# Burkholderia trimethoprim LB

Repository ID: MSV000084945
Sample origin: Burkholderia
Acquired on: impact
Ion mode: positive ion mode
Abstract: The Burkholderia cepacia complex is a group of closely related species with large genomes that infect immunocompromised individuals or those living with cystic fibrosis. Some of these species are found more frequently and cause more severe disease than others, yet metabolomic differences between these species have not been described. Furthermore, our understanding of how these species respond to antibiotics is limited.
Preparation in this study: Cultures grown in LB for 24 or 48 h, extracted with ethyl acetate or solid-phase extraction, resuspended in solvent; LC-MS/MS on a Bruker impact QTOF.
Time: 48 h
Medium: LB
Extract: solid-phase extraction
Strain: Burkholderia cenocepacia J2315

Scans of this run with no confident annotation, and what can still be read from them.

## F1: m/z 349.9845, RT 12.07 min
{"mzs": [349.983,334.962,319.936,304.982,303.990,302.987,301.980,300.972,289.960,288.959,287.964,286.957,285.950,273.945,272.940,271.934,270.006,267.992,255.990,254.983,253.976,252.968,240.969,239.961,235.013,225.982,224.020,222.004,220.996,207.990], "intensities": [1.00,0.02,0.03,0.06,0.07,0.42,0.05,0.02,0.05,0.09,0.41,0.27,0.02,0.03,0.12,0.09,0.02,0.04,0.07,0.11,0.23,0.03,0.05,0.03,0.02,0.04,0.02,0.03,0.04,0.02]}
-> Reads as inorganic or metal-containing ion.

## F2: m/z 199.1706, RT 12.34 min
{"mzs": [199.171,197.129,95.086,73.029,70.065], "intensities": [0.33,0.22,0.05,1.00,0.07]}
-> Probably FA 12:1, C12H22O2, as [M+H]+.
Assigned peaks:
73.029: C3H5O2+
95.086: C7H11+
199.171: C12H23O2+ (precursor)

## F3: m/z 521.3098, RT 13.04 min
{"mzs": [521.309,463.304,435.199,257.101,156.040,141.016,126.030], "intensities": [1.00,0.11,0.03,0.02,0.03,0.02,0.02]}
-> Tentative composition C27H46NaO8+.
Assigned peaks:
141.016: C4H6NaO4+
435.199: C21H32NaO8+ (C6H14 lost)
521.309: C27H46NaO8+ (precursor)
Ranked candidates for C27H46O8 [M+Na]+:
CCCCCCCCCc1ccc(OCCOCCOCCOCCOCCOCC(=O)O)cc1 (24%)
CCC(C)CCC(CC)c1ccc(OCCOCCOCCOCCOCCOCC(=O)O)cc1 (4%)
none of these (72%)

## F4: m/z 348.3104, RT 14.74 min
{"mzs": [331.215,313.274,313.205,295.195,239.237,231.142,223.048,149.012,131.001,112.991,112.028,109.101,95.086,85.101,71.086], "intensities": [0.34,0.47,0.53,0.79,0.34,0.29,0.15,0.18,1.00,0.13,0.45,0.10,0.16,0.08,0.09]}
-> Ion formula C19H42NO4+; adduct and structure open. Much of the strong signal is not assigned to this ion.

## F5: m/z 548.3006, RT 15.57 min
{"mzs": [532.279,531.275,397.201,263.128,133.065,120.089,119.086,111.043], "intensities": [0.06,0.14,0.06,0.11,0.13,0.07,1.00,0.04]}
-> Mass differences fit NH3 to 531.275. Ranked ion formulas (unconfirmed): C25H46N3O8S+ 0.13. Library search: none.

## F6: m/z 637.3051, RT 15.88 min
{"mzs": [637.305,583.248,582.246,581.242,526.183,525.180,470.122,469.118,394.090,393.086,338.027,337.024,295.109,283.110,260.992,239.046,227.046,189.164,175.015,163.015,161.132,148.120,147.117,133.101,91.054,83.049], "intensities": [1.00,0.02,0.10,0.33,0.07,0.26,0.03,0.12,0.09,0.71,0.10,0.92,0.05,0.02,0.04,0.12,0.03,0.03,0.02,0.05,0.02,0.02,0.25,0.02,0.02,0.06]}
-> Tentative composition C33H51O8P2+.
Assigned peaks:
83.049: C5H7O+
147.117: C11H15+
163.015: C5H8O4P+
393.086: C15H23O8P2+
469.118: C21H27O8P2+
525.180: C25H35O8P2+
581.242: C29H43O8P2+ (C4H8 lost)
637.305: C33H51O8P2+ (precursor)
Ranked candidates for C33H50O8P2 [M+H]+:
CC(C)(C)c1ccc(OP2(=O)OCC3(CO2)COP(=O)(Oc2ccc(C(C)(C)C)cc2C(C)(C)C)OC3)c(C(C)(C)C)c1 (47%)
none of these (53%)

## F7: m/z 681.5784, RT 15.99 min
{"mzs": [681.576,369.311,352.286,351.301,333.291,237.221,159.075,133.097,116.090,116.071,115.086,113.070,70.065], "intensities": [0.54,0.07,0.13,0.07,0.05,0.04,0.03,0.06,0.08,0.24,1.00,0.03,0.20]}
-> [M+H]+ of C40H76N2O6; a weak lead is CCCCCCCCCCCCCC(CC(=O)NC(CCCN)C(=O)O)OC(=O)CC(O)CCCCCCCC1CC1CCCCCC or something close to it. Likely class: Carboxylic acids and derivatives.
Assigned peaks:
70.065: C4H8N+
115.086: C5H11N2O+
116.071: C5H10NO2+
133.097: C5H13N2O2+
237.221: C16H29O+
333.291: C21H37N2O+
351.301: C21H39N2O2+
352.286: C21H38NO3+
369.311: C21H41N2O3+
681.576: C40H77N2O6+ (precursor)
Ranked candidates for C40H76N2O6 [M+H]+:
CCCCCCCCCCCCCC(CC(=O)NC(CCCN)C(=O)O)OC(=O)C(O)CCCCCCCCC1CC1CCCCCC (30%)
CCCCCCCCCCCCCC(CC(=O)NC(CCCN)C(=O)O)OC(=O)CC(O)CCCCCCCC1CC1CCCCCC (30%)
none of these (40%)

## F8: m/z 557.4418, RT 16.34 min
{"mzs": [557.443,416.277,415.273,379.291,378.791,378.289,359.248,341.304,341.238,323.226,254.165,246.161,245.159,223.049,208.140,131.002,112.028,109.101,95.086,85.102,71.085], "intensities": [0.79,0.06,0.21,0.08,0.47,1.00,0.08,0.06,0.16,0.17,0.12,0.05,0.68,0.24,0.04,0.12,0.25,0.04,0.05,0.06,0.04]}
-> By mass alone: 95.086 C7H11+, 85.102 C6H13+. No formula scored well. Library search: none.

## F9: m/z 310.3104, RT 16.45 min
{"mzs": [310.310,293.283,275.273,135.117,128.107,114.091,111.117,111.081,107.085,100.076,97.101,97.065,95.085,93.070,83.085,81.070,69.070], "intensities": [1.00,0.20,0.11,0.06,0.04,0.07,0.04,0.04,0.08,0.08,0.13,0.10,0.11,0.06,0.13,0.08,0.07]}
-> Probably FA 20:1 amide, C20H39NO, as [M+H]+.
Assigned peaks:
69.070: C5H9+
81.070: C6H9+
83.085: C6H11+
93.070: C7H9+
95.085: C7H11+
97.065: C6H9O+
97.101: C7H13+
100.076: C5H10NO+
107.085: C8H11+
111.081: C7H11O+
111.117: C8H15+
114.091: C6H12NO+
128.107: C7H14NO+
135.117: C10H15+
275.273: C20H35+ (H2O + NH3 lost)
293.283: C20H37O+ (NH3 lost)
310.310: C20H40NO+ (precursor)

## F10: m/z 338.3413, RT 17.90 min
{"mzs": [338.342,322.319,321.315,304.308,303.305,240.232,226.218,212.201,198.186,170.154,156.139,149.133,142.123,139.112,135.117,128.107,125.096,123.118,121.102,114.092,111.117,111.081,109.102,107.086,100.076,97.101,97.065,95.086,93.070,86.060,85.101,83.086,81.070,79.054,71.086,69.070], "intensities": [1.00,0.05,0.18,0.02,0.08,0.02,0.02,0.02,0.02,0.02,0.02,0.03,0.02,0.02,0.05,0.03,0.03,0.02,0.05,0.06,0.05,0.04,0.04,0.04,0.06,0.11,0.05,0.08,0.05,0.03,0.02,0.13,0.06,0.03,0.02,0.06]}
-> Likely formula C22H43NO ([M+H]+, ion C22H44NO+). Likely class: Fatty Acyls.
Assigned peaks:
69.070: C5H9+
71.086: C5H11+
79.054: C6H7+
81.070: C6H9+
83.086: C6H11+
85.101: C6H13+
86.060: C4H8NO+
93.070: C7H9+
95.086: C7H11+
97.065: C6H9O+
97.101: C7H13+
100.076: C5H10NO+
107.086: C8H11+
109.102: C8H13+
111.081: C7H11O+
111.117: C8H15+
114.092: C6H12NO+
121.102: C9H13+
123.118: C9H15+
125.096: C8H13O+
128.107: C7H14NO+
135.117: C10H15+
139.112: C9H15O+
142.123: C8H16NO+
149.133: C11H17+
156.139: C9H18NO+
170.154: C10H20NO+
198.186: C12H24NO+
212.201: C13H26NO+
226.218: C14H28NO+
240.232: C15H30NO+ (C7H14 lost)
303.305: C22H39+ (H2O + NH3 lost)
321.315: C22H41O+ (NH3 lost)
338.342: C22H44NO+ (precursor)

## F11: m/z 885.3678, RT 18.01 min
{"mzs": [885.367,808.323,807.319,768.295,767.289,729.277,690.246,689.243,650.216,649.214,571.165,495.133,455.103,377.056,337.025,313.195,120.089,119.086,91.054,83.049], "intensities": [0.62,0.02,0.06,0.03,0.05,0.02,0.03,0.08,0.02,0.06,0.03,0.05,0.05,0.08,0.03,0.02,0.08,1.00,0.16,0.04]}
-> Tentatively CC(C)(c1ccccc1)c1ccc(OP2(=O)OCC3(CO2)COP(=O)(Oc2ccc(C(C)(C)c4ccccc4)cc2C(C)(C)c2ccccc2)OC3)c(C(C)(C)c2ccccc2)c1 (C53H58O8P2, [M+H]+). A better scan would help confirm this.
Assigned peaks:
91.054: C7H7+
119.086: C9H11+
807.319: C47H53O8P2+ (C6H6 lost)
885.367: C53H59O8P2+ (precursor)
Ranked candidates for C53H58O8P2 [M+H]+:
CC(C)(c1ccccc1)c1ccc(OP2(=O)OCC3(CO2)COP(=O)(Oc2ccc(C(C)(C)c4ccccc4)cc2C(C)(C)c2ccccc2)OC3)c(C(C)(C)c2ccccc2)c1 (51%)
none of these (49%)

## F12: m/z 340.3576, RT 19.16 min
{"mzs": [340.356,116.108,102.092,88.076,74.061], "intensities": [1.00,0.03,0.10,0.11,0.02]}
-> [M+H]+ of C22H45NO; a weak lead is Docosanamide, CCCCCCCCCCCCCCCCCCCCCC(N)=O or something close to it. Likely class: Fatty Acyls.
Assigned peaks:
74.061: C3H8NO+
88.076: C4H10NO+
102.092: C5H12NO+
116.108: C6H14NO+
340.356: C22H46NO+ (precursor)
Ranked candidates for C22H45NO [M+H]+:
Docosanamide, CCCCCCCCCCCCCCCCCCCCCC(N)=O (69%)
amylamine-C17:0, CCCCCCCCCCCCCCCCC(=O)NCCCCC (3%)
none of these (28%)

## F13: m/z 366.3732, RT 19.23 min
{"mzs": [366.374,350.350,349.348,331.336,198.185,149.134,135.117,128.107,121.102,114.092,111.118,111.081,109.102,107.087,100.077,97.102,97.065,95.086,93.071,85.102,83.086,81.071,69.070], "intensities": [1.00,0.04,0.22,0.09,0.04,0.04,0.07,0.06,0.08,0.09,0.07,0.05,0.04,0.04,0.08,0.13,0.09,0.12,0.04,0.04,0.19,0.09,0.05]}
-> A weak lead: FA 24:1 amide, C24H47NO, [M+H]+.
Assigned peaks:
69.070: C5H9+
81.071: C6H9+
83.086: C6H11+
85.102: C6H13+
93.071: C7H9+
95.086: C7H11+
97.065: C6H9O+
97.102: C7H13+
100.077: C5H10NO+
107.087: C8H11+
109.102: C8H13+
111.081: C7H11O+
111.118: C8H15+
114.092: C6H12NO+
121.102: C9H13+
128.107: C7H14NO+
135.117: C10H15+
149.134: C11H17+
198.185: C12H24NO+
331.336: C24H43+ (H2O + NH3 lost)
349.348: C24H45O+ (NH3 lost)
366.374: C24H48NO+ (precursor)

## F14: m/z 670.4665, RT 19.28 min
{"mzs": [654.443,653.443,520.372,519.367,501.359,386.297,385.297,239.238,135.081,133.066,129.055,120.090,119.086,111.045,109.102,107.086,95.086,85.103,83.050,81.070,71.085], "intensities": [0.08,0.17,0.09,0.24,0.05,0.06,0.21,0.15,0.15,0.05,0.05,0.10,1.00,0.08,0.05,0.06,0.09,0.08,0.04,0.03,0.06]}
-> Tentative composition C40H64NO7+.
Assigned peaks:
71.085: C5H11+
85.103: C6H13+
95.086: C7H11+
107.086: C8H11+
109.102: C8H13+
111.045: C6H7O2+
119.086: C9H11+
129.055: C6H9O3+
133.066: C9H9O+
135.081: C9H11O+
239.238: C16H31O+
385.297: C22H41O5+
501.359: C31H49O5+
519.367: C31H51O6+
653.443: C40H61O7+ (NH3 lost)
Ranked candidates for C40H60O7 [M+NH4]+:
CCCCCCCCCCCCCCCC(=O)OCC(O)C1OC(c2ccc(C)c(C)c2)OC2COC(c3ccc(C)c(C)c3)OC21 (in silico) (11%)
CCCCCCCCCCCCCCCC(=O)OC(CO)C1OC(c2ccc(C)c(C)c2)OC2COC(c3ccc(C)c(C)c3)OC21 (in silico) (3%)
none of these (86%)

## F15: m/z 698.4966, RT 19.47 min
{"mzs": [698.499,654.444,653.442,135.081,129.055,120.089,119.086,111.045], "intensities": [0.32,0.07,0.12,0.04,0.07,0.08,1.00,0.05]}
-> Mass differences fit C2H7N to 653.442. By mass alone: 119.086 C9H11+. No formula scored well. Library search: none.
